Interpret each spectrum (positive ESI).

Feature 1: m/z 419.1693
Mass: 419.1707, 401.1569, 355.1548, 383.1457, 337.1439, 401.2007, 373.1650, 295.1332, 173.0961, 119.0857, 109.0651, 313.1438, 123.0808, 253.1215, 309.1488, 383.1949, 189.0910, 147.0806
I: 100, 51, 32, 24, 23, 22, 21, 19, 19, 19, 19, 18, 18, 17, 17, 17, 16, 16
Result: Ion formula C22H27O8+; adduct and structure open. Eluted at 5.0 min.
Annotated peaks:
- m/z 109.0651 C7H9O+
- m/z 119.0857 C9H11+
- m/z 123.0808 C8H11O+
- m/z 147.0806 C10H11O+
- m/z 173.0961 C12H13O+
- m/z 189.0910 C12H13O2+
- m/z 295.1332 C19H19O3+
- m/z 309.1488 C20H21O3+
- m/z 313.1438 C19H21O4+
- m/z 337.1439 C21H21O4+
- m/z 355.1548 C21H23O5+
- m/z 373.1650 C21H25O6+
- m/z 419.1707 C22H27O8+ (precursor)

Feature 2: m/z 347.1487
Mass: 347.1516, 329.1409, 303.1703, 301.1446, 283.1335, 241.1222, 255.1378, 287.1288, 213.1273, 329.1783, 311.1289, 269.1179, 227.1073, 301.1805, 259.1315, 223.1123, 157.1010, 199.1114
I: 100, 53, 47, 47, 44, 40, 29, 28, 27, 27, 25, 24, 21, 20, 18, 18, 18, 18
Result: C19H23O6+; most likely C19H22O6 as [M+H]+. No structure assigned. Eluted at 5.1 min.
Annotated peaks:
- m/z 157.1010 C12H13+
- m/z 199.1114 C14H15O+
- m/z 213.1273 C15H17O+
- m/z 223.1123 C16H15O+
- m/z 227.1073 C15H15O2+
- m/z 241.1222 C16H17O2+
- m/z 255.1378 C17H19O2+
- m/z 269.1179 C17H17O3+
- m/z 283.1335 C18H19O3+
- m/z 287.1288 C17H19O4+
- m/z 301.1446 C18H21O4+
- m/z 311.1289 C19H19O4+
- m/z 347.1516 C19H23O6+ (precursor)

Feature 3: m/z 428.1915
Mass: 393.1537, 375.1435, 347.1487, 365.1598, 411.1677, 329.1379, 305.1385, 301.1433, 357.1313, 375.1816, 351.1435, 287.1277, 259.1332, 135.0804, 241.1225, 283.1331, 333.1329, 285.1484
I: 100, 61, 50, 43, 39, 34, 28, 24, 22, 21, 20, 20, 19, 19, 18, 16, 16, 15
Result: C20H30NO9+; most likely C20H26O9 as [M+NH4]+. No structure assigned. Eluted at 5.1 min.
Annotated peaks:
- m/z 135.0804 C9H11O+
- m/z 259.1332 C16H19O3+
- m/z 283.1331 C18H19O3+
- m/z 285.1484 C18H21O3+
- m/z 287.1277 C17H19O4+
- m/z 301.1433 C18H21O4+
- m/z 305.1385 C17H21O5+
- m/z 333.1329 C18H21O6+
- m/z 347.1487 C19H23O6+
- m/z 351.1435 C18H23O7+
- m/z 365.1598 C19H25O7+
- m/z 375.1435 C20H23O7+

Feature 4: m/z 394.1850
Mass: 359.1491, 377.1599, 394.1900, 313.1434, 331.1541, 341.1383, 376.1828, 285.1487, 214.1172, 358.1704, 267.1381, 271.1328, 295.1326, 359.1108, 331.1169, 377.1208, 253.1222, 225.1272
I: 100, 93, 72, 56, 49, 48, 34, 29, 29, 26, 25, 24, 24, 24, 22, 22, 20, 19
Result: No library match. Ranked ion formulas (unconfirmed): C20H28NO7+ (score 0.57, explains 66%). Top candidate: [M+NH4]+ of C20H24O7. Assuming C20H28NO7+: assigned ions: 377.1599 C20H25O7+, 359.1491 C20H23O6+, 341.1383 C20H21O5+, 331.1541 C19H23O5+, 313.1434 C19H21O4+, 295.1326 C19H19O3+, 285.1487 C18H21O3+, 271.1328 C17H19O3+, 267.1381 C18H19O2+, 253.1222 C17H17O2+, 225.1272 C16H17O+. Losses from the precursor: NH3 to 377.1599, H2O + NH3 to 359.1491. Eluted at 5.1 min.

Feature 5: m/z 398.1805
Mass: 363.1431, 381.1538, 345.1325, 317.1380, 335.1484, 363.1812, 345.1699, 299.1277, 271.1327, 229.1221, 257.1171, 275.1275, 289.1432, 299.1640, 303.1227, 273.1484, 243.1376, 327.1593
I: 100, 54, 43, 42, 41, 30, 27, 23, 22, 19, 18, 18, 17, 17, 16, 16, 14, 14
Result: C19H28NO8+; most likely C19H24O8 as [M+NH4]+. No structure assigned. Eluted at 5.2 min.

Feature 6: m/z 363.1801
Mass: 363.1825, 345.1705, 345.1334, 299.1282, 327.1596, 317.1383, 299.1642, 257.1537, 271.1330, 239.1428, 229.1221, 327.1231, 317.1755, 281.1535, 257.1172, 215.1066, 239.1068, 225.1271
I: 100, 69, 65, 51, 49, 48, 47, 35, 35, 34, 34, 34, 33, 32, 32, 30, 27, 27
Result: C20H27O6+; most likely C20H26O6 as [M+H]+. No structure assigned. Eluted at 5.2 min.
Annotated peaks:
- m/z 215.1066 C14H15O2+
- m/z 225.1271 C16H17O+
- m/z 229.1221 C15H17O2+
- m/z 239.1428 C17H19O+
- m/z 257.1172 C16H17O3+
- m/z 257.1537 C17H21O2+
- m/z 271.1330 C17H19O3+
- m/z 281.1535 C19H21O2+
- m/z 299.1282 C18H19O4+
- m/z 299.1642 C19H23O3+
- m/z 317.1383 C18H21O5+
- m/z 317.1755 C19H25O4+
- m/z 327.1596 C20H23O4+
- m/z 345.1705 C20H25O5+
- m/z 363.1825 C20H27O6+ (precursor)

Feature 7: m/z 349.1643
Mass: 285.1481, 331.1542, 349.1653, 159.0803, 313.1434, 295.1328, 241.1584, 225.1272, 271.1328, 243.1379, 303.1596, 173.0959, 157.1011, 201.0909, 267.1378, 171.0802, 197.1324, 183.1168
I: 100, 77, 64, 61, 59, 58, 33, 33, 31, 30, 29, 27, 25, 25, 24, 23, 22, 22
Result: C19H25O6+; most likely C19H24O6 as [M+H]+. No structure assigned. Eluted at 5.3 min.
Annotated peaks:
- m/z 157.1011 C12H13+
- m/z 159.0803 C11H11O+
- m/z 171.0802 C12H11O+
- m/z 173.0959 C12H13O+
- m/z 183.1168 C14H15+
- m/z 197.1324 C15H17+
- m/z 201.0909 C13H13O2+
- m/z 225.1272 C16H17O+
- m/z 241.1584 C17H21O+
- m/z 243.1379 C16H19O2+
- m/z 267.1378 C18H19O2+
- m/z 271.1328 C17H19O3+
- m/z 285.1481 C18H21O3+
- m/z 295.1328 C19H19O3+
- m/z 303.1596 C18H23O4+
- m/z 313.1434 C19H21O4+
- m/z 331.1542 C19H23O5+
- m/z 349.1653 C19H25O6+ (precursor)

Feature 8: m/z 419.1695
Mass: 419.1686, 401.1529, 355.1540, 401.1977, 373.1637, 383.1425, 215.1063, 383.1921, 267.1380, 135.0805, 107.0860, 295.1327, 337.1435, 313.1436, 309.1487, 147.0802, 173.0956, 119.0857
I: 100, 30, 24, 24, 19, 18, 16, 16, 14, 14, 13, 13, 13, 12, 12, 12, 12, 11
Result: Ion formula C22H27O8+; adduct and structure open. Eluted at 5.3 min.
Annotated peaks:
- m/z 107.0860 C8H11+
- m/z 119.0857 C9H11+
- m/z 135.0805 C9H11O+
- m/z 147.0802 C10H11O+
- m/z 173.0956 C12H13O+
- m/z 215.1063 C14H15O2+
- m/z 267.1380 C18H19O2+
- m/z 295.1327 C19H19O3+
- m/z 309.1487 C20H21O3+
- m/z 313.1436 C19H21O4+
- m/z 337.1435 C21H21O4+
- m/z 355.1540 C21H23O5+
- m/z 419.1686 C22H27O8+ (precursor)

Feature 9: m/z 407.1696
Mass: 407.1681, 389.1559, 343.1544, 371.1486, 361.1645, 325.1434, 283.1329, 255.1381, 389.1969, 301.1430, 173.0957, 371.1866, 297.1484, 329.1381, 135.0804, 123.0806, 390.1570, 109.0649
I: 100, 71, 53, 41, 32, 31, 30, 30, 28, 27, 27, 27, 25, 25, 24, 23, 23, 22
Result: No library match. Formula: undetermined. Losses from the precursor: 2 H2O to 371.1486, CH2O2 to 361.1645, CH2O2 + H2O to 343.1544. Small ions: 135.0804 C9H11O+, 123.0806 C8H11O+, 109.0649 C7H9O+. Eluted at 5.3 min.

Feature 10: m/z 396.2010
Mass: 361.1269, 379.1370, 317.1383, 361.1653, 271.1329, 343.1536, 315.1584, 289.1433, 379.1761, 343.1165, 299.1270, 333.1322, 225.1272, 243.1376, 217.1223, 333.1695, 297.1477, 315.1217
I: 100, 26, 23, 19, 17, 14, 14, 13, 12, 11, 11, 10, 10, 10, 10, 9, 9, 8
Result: C20H30NO7+; most likely C20H26O7 as [M+NH4]+. No structure assigned. Much of the strong signal is not assigned to this ion. Eluted at 5.3 min.

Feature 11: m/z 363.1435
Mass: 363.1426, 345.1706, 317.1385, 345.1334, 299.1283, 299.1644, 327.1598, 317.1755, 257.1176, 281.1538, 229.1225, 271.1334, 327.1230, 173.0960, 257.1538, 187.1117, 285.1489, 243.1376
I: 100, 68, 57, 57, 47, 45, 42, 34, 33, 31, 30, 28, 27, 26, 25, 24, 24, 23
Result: C19H23O7+; most likely C19H22O7 as [M+H]+. No structure assigned. Eluted at 5.3 min.
Annotated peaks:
- m/z 173.0960 C12H13O+
- m/z 187.1117 C13H15O+
- m/z 229.1225 C15H17O2+
- m/z 243.1376 C16H19O2+
- m/z 257.1176 C16H17O3+
- m/z 257.1538 C17H21O2+
- m/z 271.1334 C17H19O3+
- m/z 285.1489 C18H21O3+
- m/z 299.1283 C18H19O4+
- m/z 317.1385 C18H21O5+
- m/z 327.1230 C19H19O5+
- m/z 345.1334 C19H21O6+
- m/z 363.1426 C19H23O7+ (precursor)

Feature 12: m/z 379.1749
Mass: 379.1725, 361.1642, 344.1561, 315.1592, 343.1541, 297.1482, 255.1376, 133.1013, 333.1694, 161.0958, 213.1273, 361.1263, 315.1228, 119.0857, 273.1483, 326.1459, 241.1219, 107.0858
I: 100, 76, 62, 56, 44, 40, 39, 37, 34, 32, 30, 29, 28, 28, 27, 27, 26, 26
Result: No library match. Formula: undetermined. Losses from the precursor: H2O to 361.1642, 2 H2O to 343.1541, CH2O2 to 333.1694, CH2O2 + H2O to 315.1592. Small ions: 133.1013 C10H13+, 119.0857 C9H11+, 107.0858 C8H11+. Eluted at 5.3 min.

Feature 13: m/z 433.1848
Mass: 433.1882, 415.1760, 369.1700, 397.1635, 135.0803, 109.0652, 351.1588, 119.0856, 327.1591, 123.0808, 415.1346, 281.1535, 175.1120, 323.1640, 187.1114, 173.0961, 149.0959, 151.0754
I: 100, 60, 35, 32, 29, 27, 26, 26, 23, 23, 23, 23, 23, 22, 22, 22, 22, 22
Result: C23H29O8+; most likely C23H28O8 as [M+H]+. No structure assigned. Eluted at 5.4 min.
Annotated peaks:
- m/z 109.0652 C7H9O+
- m/z 119.0856 C9H11+
- m/z 123.0808 C8H11O+
- m/z 135.0803 C9H11O+
- m/z 149.0959 C10H13O+
- m/z 151.0754 C9H11O2+
- m/z 173.0961 C12H13O+
- m/z 175.1120 C12H15O+
- m/z 187.1114 C13H15O+
- m/z 281.1535 C19H21O2+
- m/z 323.1640 C21H23O3+
- m/z 327.1591 C20H23O4+
- m/z 351.1588 C22H23O4+
- m/z 369.1700 C22H25O5+
- m/z 415.1760 C23H27O7+
- m/z 433.1882 C23H29O8+ (precursor)

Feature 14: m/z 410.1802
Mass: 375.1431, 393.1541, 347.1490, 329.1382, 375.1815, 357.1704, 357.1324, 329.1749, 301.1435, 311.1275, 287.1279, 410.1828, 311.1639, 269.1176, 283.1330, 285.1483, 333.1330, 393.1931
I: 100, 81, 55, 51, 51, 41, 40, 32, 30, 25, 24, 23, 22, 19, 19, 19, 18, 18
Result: C20H28NO8+; most likely C20H24O8 as [M+NH4]+. No structure assigned. Eluted at 5.5 min.
Annotated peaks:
- m/z 269.1176 C17H17O3+
- m/z 283.1330 C18H19O3+
- m/z 285.1483 C18H21O3+
- m/z 287.1279 C17H19O4+
- m/z 301.1435 C18H21O4+
- m/z 311.1275 C19H19O4+
- m/z 329.1382 C19H21O5+
- m/z 333.1330 C18H21O6+
- m/z 347.1490 C19H23O6+
- m/z 393.1541 C20H25O8+
- m/z 410.1828 C20H28NO8+ (precursor)

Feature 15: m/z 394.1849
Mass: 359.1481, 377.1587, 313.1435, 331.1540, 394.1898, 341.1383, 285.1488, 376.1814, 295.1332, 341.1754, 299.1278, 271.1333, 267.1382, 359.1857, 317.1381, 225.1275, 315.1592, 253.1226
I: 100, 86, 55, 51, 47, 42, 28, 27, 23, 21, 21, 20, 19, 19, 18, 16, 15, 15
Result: C20H28NO7+; most likely C20H24O7 as [M+NH4]+. No structure assigned. Eluted at 5.6 min.
Annotated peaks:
- m/z 225.1275 C16H17O+
- m/z 253.1226 C17H17O2+
- m/z 267.1382 C18H19O2+
- m/z 271.1333 C17H19O3+
- m/z 285.1488 C18H21O3+
- m/z 295.1332 C19H19O3+
- m/z 299.1278 C18H19O4+
- m/z 313.1435 C19H21O4+
- m/z 315.1592 C19H23O4+
- m/z 317.1381 C18H21O5+
- m/z 331.1540 C19H23O5+
- m/z 341.1383 C20H21O5+
- m/z 394.1898 C20H28NO7+ (precursor)

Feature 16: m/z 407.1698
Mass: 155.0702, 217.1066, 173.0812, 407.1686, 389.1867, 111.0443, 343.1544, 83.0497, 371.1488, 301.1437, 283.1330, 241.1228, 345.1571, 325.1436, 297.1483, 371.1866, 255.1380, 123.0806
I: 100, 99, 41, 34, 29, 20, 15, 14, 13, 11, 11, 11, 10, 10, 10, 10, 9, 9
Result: C21H27O8+; most likely C21H26O8 as [M+H]+. No structure assigned. Eluted at 5.7 min.
Annotated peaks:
- m/z 83.0497 C5H7O+
- m/z 111.0443 C6H7O2+
- m/z 123.0806 C8H11O+
- m/z 155.0702 C8H11O3+
- m/z 173.0812 C8H13O4+
- m/z 217.1066 C10H17O5+
- m/z 241.1228 C16H17O2+
- m/z 255.1380 C17H19O2+
- m/z 283.1330 C18H19O3+
- m/z 297.1483 C19H21O3+
- m/z 301.1437 C18H21O4+
- m/z 325.1436 C20H21O4+
- m/z 343.1544 C20H23O5+
- m/z 371.1488 C21H23O6+
- m/z 407.1686 C21H27O8+ (precursor)

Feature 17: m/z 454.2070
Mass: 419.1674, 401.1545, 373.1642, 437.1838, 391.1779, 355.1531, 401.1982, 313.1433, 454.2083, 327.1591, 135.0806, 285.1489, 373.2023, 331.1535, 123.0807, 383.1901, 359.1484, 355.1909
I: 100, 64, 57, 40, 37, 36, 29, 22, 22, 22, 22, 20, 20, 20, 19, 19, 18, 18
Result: C22H32NO9+; most likely C22H28O9 as [M+NH4]+. No structure assigned. Eluted at 5.7 min.
Annotated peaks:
- m/z 123.0807 C8H11O+
- m/z 135.0806 C9H11O+
- m/z 285.1489 C18H21O3+
- m/z 313.1433 C19H21O4+
- m/z 327.1591 C20H23O4+
- m/z 373.1642 C21H25O6+
- m/z 454.2083 C22H32NO9+ (precursor)

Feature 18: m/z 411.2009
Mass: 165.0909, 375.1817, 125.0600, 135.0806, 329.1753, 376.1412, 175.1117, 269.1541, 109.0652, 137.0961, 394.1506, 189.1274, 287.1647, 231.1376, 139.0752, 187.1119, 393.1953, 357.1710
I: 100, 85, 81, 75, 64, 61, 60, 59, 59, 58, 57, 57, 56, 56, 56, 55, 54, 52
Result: C21H31O8+; most likely C21H30O8 as [M+H]+. No structure assigned. Eluted at 5.7 min.
Annotated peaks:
- m/z 109.0652 C7H9O+
- m/z 125.0600 C7H9O2+
- m/z 135.0806 C9H11O+
- m/z 137.0961 C9H13O+
- m/z 139.0752 C8H11O2+
- m/z 165.0909 C10H13O2+
- m/z 175.1117 C12H15O+
- m/z 187.1119 C13H15O+
- m/z 189.1274 C13H17O+
- m/z 231.1376 C15H19O2+
- m/z 269.1541 C18H21O2+
- m/z 287.1647 C18H23O3+
- m/z 329.1753 C20H25O4+
- m/z 357.1710 C21H25O5+
- m/z 375.1817 C21H27O6+

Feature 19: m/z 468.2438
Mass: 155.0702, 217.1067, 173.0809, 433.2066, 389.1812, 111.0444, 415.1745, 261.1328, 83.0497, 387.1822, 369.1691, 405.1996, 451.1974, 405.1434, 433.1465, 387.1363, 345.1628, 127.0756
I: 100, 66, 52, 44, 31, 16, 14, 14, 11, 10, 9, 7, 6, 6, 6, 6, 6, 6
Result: C20H38NO11+; most likely C20H34O11 as [M+NH4]+. No structure assigned. Likely class: Carboxylic acids and derivatives. Eluted at 5.8 min.
Annotated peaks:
- m/z 83.0497 C5H7O+
- m/z 111.0444 C6H7O2+
- m/z 127.0756 C7H11O2+
- m/z 155.0702 C8H11O3+
- m/z 173.0809 C8H13O4+
- m/z 217.1067 C10H17O5+
- m/z 261.1328 C12H21O6+
- m/z 389.1812 C18H29O9+
- m/z 433.2066 C20H33O10+
Candidates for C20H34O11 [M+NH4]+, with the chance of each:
- O=C(O)CCCCC(=O)OCCOCCOCCOCCOC(=O)CCCCC(=O)O: 7%
- O=C(CCCCC(=O)OCCOCCOC(=O)CCCCC(=O)OCCO)OCCO (in silico): 5%
- something else: 88%

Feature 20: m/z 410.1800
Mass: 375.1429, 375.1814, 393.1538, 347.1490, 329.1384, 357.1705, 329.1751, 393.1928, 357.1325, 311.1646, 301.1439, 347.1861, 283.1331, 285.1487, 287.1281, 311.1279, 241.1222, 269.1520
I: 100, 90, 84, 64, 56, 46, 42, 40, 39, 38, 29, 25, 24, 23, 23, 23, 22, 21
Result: C20H28NO8+; most likely C20H24O8 as [M+NH4]+. No structure assigned. Eluted at 5.8 min.

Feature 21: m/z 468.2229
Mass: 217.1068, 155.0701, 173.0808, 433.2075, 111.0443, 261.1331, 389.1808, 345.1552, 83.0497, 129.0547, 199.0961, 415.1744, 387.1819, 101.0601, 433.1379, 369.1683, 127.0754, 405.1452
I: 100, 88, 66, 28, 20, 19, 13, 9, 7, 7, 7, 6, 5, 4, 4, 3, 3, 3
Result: Ion formula probably C23H34NO9+. This ion alone may not settle the call. Eluted at 5.8 min.
Annotated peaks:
- m/z 83.0497 C5H7O+
- m/z 101.0601 C5H9O2+
- m/z 111.0443 C6H7O2+
- m/z 129.0547 C6H9O3+
- m/z 155.0701 C8H11O3+
- m/z 173.0808 C8H13O4+
- m/z 199.0961 C10H15O4+
- m/z 217.1068 C10H17O5+
- m/z 261.1331 C12H21O6+
- m/z 345.1552 C16H25O8+
- m/z 387.1819 C22H27O6+
- m/z 389.1808 C18H29O9+

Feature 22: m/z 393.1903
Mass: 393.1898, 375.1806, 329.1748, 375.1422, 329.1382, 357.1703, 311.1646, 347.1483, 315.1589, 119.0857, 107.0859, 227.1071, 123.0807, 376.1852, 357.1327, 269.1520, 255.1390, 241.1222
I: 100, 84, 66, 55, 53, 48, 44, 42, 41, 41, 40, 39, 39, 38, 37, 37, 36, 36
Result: C21H29O7+; most likely C21H28O7 as [M+H]+. No structure assigned. Eluted at 5.8 min.
Annotated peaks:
- m/z 107.0859 C8H11+
- m/z 119.0857 C9H11+
- m/z 123.0807 C8H11O+
- m/z 227.1071 C15H15O2+
- m/z 241.1222 C16H17O2+
- m/z 255.1390 C17H19O2+
- m/z 311.1646 C20H23O3+
- m/z 315.1589 C19H23O4+
- m/z 329.1382 C19H21O5+
- m/z 329.1748 C20H25O4+
- m/z 357.1703 C21H25O5+
- m/z 375.1806 C21H27O6+
- m/z 393.1898 C21H29O7+ (precursor)

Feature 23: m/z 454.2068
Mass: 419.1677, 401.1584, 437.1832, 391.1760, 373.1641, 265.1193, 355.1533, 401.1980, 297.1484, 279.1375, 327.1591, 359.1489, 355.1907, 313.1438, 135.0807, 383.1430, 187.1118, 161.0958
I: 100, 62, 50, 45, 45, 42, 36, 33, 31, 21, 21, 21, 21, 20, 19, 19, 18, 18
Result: C22H32NO9+; most likely C22H28O9 as [M+NH4]+. No structure assigned. Eluted at 5.8 min.
Annotated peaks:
- m/z 135.0807 C9H11O+
- m/z 161.0958 C11H13O+
- m/z 187.1118 C13H15O+
- m/z 279.1375 C19H19O2+
- m/z 297.1484 C19H21O3+
- m/z 313.1438 C19H21O4+
- m/z 327.1591 C20H23O4+
- m/z 359.1489 C20H23O6+
- m/z 391.1760 C21H27O7+

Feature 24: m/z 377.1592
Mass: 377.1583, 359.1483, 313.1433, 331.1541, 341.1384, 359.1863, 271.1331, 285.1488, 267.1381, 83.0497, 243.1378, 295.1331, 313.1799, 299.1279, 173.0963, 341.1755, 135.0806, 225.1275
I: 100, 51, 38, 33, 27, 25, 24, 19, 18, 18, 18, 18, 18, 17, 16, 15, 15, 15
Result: Ion formula C20H25O7+; adduct and structure open. Eluted at 5.9 min.
Annotated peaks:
- m/z 83.0497 C5H7O+
- m/z 135.0806 C9H11O+
- m/z 173.0963 C12H13O+
- m/z 225.1275 C16H17O+
- m/z 243.1378 C16H19O2+
- m/z 267.1381 C18H19O2+
- m/z 271.1331 C17H19O3+
- m/z 285.1488 C18H21O3+
- m/z 295.1331 C19H19O3+
- m/z 299.1279 C18H19O4+
- m/z 313.1433 C19H21O4+
- m/z 331.1541 C19H23O5+
- m/z 341.1384 C20H21O5+
- m/z 377.1583 C20H25O7+ (precursor)

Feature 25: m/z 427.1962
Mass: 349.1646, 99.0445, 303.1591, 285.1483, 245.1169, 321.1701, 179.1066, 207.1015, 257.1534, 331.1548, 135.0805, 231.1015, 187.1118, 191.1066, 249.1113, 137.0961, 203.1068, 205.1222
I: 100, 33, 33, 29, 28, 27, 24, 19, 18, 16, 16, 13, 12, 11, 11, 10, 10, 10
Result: C21H31O9+; most likely C21H30O9 as [M+H]+. No structure assigned. Eluted at 5.9 min.
Annotated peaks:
- m/z 99.0445 C5H7O2+
- m/z 135.0805 C9H11O+
- m/z 137.0961 C9H13O+
- m/z 179.1066 C11H15O2+
- m/z 187.1118 C13H15O+
- m/z 191.1066 C12H15O2+
- m/z 203.1068 C13H15O2+
- m/z 205.1222 C13H17O2+
- m/z 207.1015 C12H15O3+
- m/z 231.1015 C14H15O3+
- m/z 245.1169 C15H17O3+
- m/z 257.1534 C17H21O2+
- m/z 285.1483 C18H21O3+
- m/z 303.1591 C18H23O4+
- m/z 321.1701 C18H25O5+
- m/z 331.1548 C19H23O5+
- m/z 349.1646 C19H25O6+

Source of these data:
Source given for the study: environmental samples
Mass spectrometer: Q Exactive
Preparation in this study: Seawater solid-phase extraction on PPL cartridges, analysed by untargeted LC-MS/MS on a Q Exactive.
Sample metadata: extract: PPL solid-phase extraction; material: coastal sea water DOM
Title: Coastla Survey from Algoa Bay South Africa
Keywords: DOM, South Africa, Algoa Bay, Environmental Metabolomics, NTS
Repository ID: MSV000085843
